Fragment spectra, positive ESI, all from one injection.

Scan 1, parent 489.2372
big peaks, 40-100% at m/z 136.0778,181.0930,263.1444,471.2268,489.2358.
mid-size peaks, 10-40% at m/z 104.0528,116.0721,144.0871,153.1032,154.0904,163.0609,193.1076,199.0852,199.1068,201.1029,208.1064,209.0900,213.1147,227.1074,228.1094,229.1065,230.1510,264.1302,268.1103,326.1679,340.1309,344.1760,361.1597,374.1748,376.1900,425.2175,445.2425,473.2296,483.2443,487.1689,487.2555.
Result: Precursor loses H2O to 471.2268. Ranked ion formulas (unconfirmed): C26H37N2O5S+ 0.12; C24H38N2NaO5S+ 0.09. Retention time: 2.8 min.

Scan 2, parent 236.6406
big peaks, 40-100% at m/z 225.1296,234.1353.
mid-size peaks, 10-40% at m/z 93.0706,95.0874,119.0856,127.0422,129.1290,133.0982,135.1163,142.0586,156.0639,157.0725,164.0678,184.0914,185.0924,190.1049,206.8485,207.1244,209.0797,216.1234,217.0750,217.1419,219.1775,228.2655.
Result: Unassigned. Retention time: 6.8 min.

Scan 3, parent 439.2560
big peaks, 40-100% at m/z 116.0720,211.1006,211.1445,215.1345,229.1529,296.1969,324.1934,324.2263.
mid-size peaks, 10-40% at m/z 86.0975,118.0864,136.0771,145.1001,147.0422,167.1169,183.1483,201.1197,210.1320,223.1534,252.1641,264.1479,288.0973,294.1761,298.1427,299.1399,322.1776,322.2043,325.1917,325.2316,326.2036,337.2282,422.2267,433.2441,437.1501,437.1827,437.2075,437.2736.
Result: By mass alone: 145.1001 C11H13+, 118.0864 C5H12NO2+. Retention time: 2.8 min.

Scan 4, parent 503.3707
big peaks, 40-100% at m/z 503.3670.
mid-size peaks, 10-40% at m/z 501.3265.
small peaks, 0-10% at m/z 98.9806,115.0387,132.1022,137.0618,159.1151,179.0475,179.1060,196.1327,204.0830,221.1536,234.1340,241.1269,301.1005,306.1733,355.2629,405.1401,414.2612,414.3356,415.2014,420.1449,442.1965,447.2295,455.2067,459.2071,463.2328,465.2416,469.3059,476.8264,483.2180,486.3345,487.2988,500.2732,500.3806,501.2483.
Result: By mass alone: 132.1022 C6H14NO2+, 115.0387 C5H7O3+. Retention time: 6.5 min.

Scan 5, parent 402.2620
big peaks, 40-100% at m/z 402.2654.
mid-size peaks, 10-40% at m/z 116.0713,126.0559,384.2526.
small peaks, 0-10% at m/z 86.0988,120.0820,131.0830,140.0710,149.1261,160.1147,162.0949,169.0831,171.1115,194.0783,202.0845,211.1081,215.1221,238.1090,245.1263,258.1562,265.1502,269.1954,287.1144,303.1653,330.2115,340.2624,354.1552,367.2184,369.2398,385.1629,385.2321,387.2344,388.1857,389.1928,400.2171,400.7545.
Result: Best ion formula, uncertain: C24H36NO4+. Retention time: 3.1 min.

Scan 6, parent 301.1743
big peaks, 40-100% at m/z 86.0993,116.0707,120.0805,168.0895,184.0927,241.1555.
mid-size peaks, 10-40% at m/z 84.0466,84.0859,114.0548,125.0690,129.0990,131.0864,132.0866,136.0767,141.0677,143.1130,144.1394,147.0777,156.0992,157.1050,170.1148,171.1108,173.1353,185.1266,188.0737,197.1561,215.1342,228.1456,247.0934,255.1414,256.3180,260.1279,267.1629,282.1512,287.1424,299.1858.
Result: Best ion formula, uncertain: C14H25N2O5+. Another ion of the same compound would help confirm this. Retention time: 2.2 min.

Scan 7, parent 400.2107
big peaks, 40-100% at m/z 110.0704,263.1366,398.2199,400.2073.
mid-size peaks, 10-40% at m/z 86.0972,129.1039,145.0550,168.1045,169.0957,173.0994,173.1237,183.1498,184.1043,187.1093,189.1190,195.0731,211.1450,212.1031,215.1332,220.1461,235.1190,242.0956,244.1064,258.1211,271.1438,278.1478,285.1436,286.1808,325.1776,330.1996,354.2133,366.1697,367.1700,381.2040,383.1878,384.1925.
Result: Precursor loses C2H5NO2 to 325.1776, C6H12O6 to 220.1461. By mass alone: 110.0704 C5H8N3+, 86.0972 C5H12N+. Often a marker: 110.0704 (histidine immonium), 86.0972 (leucine or isoleucine immonium); isomers are possible. Retention time: 2.1 min.

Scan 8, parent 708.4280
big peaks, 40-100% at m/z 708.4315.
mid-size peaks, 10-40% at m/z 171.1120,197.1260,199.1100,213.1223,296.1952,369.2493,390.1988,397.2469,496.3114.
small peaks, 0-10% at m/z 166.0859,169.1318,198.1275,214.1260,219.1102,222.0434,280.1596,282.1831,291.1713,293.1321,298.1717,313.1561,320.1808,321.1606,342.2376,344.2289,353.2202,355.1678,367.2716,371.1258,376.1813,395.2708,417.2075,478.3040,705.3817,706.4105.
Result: Ion C34H58N7O9+, likely [M+H]+ of C34H57N7O9; structure open. Retention time: 2.9 min.
Peak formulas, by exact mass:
  166.0859: C9H12NO2+
  171.1120: C8H15N2O2+
  197.1260: C8H15N5O+•
  213.1223: C10H17N2O3+
  280.1596: C9H22N5O5+
  296.1952: C15H26N3O3+
  298.1717: C9H24N5O6+
  344.2289: C15H30N5O4+
  353.2202: C22H29N2O2+
  395.2708: C25H35N2O2+
  397.2469: C24H33N2O3+
  478.3040: C24H40N5O5+
  496.3114: C24H42N5O6+
  708.4315: C34H58N7O9+ (precursor)
Possible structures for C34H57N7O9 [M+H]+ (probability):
  CC(C)C(NC(=O)C(NC(=O)C1CCCN1C(=O)C(N)C(C)O)C(C)C)C(=O)NC(C(=O)N1CCCC1C(=O)N1CCCC1C(=O)O)C(C)C: 38%
  not listed: 62%

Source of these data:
Species: Mus musculus
MS platform: maXis
Study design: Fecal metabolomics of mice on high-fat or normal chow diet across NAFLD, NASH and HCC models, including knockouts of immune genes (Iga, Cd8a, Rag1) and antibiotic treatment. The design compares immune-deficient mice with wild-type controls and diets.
Health: FVB, NASH driven HCC, no IgA
Strain: FVB
Genotype: Iga knockout
Time: 5 months
Extract: ethanol-water (9:1)
Antibiotics: none
Material: feces
Treatment: high-fat diet
Method: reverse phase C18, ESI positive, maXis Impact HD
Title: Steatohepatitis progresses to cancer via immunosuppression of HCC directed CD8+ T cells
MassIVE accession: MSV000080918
